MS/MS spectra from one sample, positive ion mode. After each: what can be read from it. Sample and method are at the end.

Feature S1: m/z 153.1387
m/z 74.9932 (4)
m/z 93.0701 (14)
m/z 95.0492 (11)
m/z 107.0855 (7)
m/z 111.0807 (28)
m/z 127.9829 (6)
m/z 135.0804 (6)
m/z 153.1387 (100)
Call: Best ion formula, uncertain: C9H17N2+. tR 4.8 min.

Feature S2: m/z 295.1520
m/z 90.9766 (14)
m/z 102.9693 (7)
m/z 114.9128 (5)
m/z 123.0418 (45) <C5H8NaO2+>
m/z 137.0573 (8) <C6H10NaO2+>
m/z 146.0218 (5)
m/z 179.0680 (45) <C8H12NaO3+>
m/z 181.0849 (7)
m/z 195.0993 (41) <C9H16NaO3+>
m/z 207.1001 (11) <C10H16NaO3+>
m/z 223.0948 (6) <C10H16NaO4+>
m/z 237.1101 (100) <C11H18NaO4+>
m/z 295.1521 (99) <C14H24NaO5+ (precursor)>
Call: C14H24NaO5+; most likely C14H24O5 as [M+Na]+. No structure assigned. Estimated probability 0.82. tR 4.9 min.
Candidates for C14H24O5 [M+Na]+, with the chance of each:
CC(CC1COC(C)(C)O1)C1OC(C)(C)OC1C=O, p=0.05
CC=CC1OC(C)(C)OC1C(O)C1COC(C)(C)O1, p=0.05
not listed, p=0.90

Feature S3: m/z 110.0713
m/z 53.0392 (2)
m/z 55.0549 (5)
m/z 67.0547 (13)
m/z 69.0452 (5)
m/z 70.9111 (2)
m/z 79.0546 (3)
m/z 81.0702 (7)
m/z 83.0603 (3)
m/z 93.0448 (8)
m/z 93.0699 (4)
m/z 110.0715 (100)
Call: Composition C5H8N3+; not identified further. tR 5.1 min.

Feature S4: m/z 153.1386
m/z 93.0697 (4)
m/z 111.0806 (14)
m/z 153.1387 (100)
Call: Best ion formula, uncertain: C9H17N2+. tR 5.3 min.

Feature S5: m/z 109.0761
m/z 57.9776 (2)
m/z 65.0387 (2) <C5H5+>
m/z 67.0546 (10) <C5H7+>
m/z 68.0499 (3) <C4H6N+>
m/z 69.0451 (3) <C3H5N2+>
m/z 79.0545 (5)
m/z 81.0700 (12)
m/z 93.0447 (3) <C5H5N2+>
m/z 105.9472 (2)
m/z 109.0762 (100) <C6H9N2+ (precursor)>
Call: C6H9N2+; most likely C6H8N2 as [M+H]+. No structure assigned. Estimated probability 0.96. tR 5.3 min.
Candidates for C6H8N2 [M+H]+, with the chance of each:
2,6-dimethylpyrazine, Cc1cncc(C)n1, p=0.14
2,5-dimethylpyrazine, Cc1cnc(C)cn1, p=0.05
not listed, p=0.81

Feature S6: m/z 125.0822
m/z 79.0546 (2)
m/z 83.0606 (9) <C4H7N2+>
m/z 84.0447 (4)
m/z 84.0557 (6) <C3H6N3+>
m/z 97.0651 (4)
m/z 107.0607 (2)
m/z 107.0857 (2)
m/z 108.0554 (2) <C5H6N3+>
m/z 116.1223 (2)
m/z 125.0823 (100) <C5H9N4+ (precursor)>
Call: Best ion formula, uncertain: C5H9N4+. This spectrum alone may not be enough to confirm it. Estimated probability 0.84. tR 5.7 min.

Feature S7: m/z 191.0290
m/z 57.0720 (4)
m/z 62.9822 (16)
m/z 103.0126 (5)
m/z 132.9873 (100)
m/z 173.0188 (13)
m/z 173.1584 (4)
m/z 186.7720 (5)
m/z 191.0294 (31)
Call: Likely inorganic or metal-containing ion. Estimated probability 0.80. tR 5.7 min.

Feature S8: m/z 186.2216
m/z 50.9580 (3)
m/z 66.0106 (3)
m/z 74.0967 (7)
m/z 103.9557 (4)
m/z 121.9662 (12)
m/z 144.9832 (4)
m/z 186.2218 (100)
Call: Best ion formula, uncertain: C12H28N+. tR 5.8 min.

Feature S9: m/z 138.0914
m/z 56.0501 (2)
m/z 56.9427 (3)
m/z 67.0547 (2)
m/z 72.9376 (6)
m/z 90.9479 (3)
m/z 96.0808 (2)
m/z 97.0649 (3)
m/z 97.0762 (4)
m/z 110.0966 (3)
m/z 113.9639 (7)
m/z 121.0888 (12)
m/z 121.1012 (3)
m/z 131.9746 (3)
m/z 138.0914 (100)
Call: C8H12NO+; most likely C8H11NO as [M+H]+. No structure assigned. tR 5.8 min.

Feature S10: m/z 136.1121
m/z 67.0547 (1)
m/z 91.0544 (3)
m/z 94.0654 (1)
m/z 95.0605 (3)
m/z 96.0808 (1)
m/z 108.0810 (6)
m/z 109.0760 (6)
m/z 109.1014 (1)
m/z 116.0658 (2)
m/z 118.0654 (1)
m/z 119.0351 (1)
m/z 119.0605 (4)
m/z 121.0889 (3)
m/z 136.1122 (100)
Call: Composition C9H14N+; not identified further. tR 5.8 min.

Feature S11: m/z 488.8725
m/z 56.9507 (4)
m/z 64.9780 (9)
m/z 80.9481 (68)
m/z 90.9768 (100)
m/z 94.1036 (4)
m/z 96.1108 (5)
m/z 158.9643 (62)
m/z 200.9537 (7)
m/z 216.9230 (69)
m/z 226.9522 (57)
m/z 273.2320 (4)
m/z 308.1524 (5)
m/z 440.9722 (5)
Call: Likely inorganic or metal-containing ion. Estimated probability 0.80. tR 5.9 min.

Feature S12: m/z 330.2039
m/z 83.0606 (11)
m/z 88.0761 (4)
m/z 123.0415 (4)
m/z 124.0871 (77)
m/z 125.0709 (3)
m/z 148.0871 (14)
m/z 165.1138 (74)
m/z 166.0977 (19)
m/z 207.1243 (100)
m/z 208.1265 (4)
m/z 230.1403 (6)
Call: Low-mass fragments fit 166.0977 C8H12N3O+, 165.1138 C8H13N4+, 124.0871 C6H10N3+, 83.0606 C4H7N2+. Formula candidates: C16H24N7O+ (85% of fragment height). tR 5.9 min.

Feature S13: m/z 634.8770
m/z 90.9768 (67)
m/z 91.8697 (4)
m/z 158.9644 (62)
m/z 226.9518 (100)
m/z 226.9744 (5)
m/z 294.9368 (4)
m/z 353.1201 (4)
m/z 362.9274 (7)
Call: Likely inorganic or metal-containing ion. Estimated probability 0.80. tR 5.9 min.

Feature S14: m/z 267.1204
m/z 90.9763 (5)
m/z 105.9699 (4)
m/z 123.0418 (14) <C5H8NaO2+>
m/z 127.9845 (5)
m/z 137.0580 (5) <C6H10NaO2+>
m/z 179.1040 (10) <C9H16NaO2+>
m/z 193.0840 (7) <C9H14NaO3+>
m/z 195.0984 (6)
m/z 209.0780 (31) <C9H14NaO4+>
m/z 222.7670 (4)
m/z 249.8356 (5)
m/z 267.1203 (100) <C12H20NaO5+ (precursor)>
Call: C12H20NaO5+; most likely C12H20O5 as [M+Na]+. No structure assigned. Estimated probability 0.70. tR 6.0 min.

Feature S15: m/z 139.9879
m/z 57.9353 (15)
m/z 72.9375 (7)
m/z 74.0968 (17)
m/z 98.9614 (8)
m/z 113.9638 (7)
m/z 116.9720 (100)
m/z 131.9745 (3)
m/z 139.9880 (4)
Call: Likely inorganic or metal-containing ion. Estimated probability 0.80. tR 6.0 min.

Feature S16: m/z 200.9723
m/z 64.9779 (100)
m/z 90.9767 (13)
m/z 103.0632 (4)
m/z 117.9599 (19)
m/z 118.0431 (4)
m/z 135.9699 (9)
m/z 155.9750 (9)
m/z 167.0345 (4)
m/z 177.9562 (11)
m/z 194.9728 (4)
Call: Likely inorganic or metal-containing ion. Estimated probability 0.80. tR 6.0 min.

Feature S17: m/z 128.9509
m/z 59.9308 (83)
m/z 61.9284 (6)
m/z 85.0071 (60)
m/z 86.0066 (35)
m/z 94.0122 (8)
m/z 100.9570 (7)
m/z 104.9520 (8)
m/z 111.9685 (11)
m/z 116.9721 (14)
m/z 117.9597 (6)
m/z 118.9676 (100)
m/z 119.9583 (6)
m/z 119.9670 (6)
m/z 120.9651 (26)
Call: Likely inorganic or metal-containing ion. Estimated probability 0.80. tR 6.1 min.

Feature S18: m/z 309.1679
m/z 90.9768 (24)
m/z 123.0422 (13) <C5H8NaO2+>
m/z 129.9078 (5)
m/z 163.0732 (10) <C8H12NaO2+>
m/z 169.0470 (11) <C6H10NaO4+>
m/z 179.0684 (12) <C8H12NaO3+>
m/z 195.0996 (11) <C9H16NaO3+>
m/z 237.1102 (27) <C11H18NaO4+>
m/z 251.0895 (8) <C11H16NaO5+>
m/z 251.1262 (37) <C12H20NaO4+>
m/z 287.0274 (6)
m/z 309.1674 (100) <C15H26NaO5+ (precursor)>
Call: Best ion formula, uncertain: C15H26NaO5+. Estimated probability 0.51. tR 6.1 min.

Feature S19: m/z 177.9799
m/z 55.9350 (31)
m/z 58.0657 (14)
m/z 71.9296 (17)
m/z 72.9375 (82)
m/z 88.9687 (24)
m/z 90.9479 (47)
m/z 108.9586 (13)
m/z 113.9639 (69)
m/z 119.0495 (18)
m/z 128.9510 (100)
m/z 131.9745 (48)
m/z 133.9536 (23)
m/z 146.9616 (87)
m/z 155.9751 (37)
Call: Likely inorganic or metal-containing ion. Estimated probability 0.80. tR 6.2 min.

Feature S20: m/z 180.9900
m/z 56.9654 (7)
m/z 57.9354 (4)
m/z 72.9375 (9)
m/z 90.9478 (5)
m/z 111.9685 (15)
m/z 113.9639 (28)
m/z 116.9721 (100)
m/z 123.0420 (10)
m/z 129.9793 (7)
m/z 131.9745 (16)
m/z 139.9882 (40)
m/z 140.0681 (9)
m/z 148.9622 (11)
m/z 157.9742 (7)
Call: Likely inorganic or metal-containing ion. Estimated probability 0.80. tR 6.3 min.

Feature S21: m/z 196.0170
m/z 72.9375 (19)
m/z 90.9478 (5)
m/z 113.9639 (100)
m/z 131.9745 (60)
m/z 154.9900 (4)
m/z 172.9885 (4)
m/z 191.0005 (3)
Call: Likely inorganic or metal-containing ion. Estimated probability 0.80. tR 6.3 min.

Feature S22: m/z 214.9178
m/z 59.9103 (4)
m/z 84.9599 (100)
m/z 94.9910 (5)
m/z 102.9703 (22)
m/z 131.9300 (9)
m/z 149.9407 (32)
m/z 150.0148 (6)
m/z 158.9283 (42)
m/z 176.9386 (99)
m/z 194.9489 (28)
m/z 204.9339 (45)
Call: Likely inorganic or metal-containing ion. Estimated probability 0.80. tR 6.3 min.

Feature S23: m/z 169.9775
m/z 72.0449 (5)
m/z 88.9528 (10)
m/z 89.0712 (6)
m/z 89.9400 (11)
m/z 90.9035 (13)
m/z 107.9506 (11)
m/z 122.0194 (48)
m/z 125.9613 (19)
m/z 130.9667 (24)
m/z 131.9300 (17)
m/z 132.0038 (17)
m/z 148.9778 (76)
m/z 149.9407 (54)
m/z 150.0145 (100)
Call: No confident match or formula. tR 6.5 min.

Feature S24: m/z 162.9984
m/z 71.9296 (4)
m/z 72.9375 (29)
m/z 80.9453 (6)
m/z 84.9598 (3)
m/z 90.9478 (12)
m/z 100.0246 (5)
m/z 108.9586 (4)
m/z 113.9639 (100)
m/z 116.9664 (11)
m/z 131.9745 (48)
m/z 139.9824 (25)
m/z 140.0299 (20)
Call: Likely inorganic or metal-containing ion. Estimated probability 0.80. tR 6.5 min.

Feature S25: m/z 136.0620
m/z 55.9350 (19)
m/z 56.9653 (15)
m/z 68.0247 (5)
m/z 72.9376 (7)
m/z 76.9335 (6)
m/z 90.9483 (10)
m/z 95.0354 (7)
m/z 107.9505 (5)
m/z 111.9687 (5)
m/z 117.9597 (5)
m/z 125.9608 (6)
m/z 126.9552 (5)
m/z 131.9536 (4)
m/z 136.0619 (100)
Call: Likely inorganic or metal-containing ion. Estimated probability 0.80. tR 6.8 min.

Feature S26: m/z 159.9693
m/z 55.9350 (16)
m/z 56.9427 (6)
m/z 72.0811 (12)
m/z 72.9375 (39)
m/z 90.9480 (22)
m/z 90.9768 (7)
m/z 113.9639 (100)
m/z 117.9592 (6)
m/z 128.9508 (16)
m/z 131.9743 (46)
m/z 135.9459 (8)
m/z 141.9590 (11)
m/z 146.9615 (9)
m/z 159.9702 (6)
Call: Likely inorganic or metal-containing ion. Estimated probability 0.80. tR 7.1 min.

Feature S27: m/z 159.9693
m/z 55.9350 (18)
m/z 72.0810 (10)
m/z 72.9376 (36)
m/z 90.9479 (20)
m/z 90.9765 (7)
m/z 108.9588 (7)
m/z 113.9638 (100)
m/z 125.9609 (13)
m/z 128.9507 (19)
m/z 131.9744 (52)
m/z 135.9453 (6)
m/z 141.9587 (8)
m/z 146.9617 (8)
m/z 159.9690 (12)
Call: Likely inorganic or metal-containing ion. Estimated probability 0.80. tR 7.6 min.

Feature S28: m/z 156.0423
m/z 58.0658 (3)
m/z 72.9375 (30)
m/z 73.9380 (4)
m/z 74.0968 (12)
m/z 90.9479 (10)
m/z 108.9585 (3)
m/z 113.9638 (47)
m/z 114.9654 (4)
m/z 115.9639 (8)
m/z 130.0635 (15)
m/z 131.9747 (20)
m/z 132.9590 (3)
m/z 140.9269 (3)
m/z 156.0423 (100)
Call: Low-mass fragments fit 58.0658 C3H8N+. tR 7.8 min.

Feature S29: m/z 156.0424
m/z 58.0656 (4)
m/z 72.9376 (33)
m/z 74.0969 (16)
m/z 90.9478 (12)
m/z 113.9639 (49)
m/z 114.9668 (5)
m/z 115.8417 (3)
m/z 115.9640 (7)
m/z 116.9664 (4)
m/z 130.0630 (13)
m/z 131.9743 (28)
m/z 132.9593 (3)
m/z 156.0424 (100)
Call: Low-mass fragments fit 58.0656 C3H8N+. tR 9.8 min.

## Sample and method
Mass spectrometer: Q Exactive
Study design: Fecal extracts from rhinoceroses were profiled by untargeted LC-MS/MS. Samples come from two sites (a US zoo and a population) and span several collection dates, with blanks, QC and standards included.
Run type: blank
Method: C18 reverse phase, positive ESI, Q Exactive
Title: SD Zoo - Rhino fecal samples 2019
MassIVE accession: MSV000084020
